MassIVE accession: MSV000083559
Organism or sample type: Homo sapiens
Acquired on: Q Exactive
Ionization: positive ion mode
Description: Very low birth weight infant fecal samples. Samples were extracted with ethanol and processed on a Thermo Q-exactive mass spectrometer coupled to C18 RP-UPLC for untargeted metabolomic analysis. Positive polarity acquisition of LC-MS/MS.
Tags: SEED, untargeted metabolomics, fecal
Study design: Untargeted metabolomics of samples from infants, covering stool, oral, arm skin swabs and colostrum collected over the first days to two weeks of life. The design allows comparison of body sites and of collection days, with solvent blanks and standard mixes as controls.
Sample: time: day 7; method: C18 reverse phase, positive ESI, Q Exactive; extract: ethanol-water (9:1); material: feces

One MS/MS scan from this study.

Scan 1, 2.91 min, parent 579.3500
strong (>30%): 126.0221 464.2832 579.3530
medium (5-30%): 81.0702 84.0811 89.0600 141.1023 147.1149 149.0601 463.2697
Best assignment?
Low-mass fragments fit 89.0600 C4H9O2+, 84.0811 C5H10N+, 81.0702 C6H9+. Often a marker: 89.0600 (polyethylene glycol unit), 84.0811 (lysine or pipecolate immonium); isomers are possible.
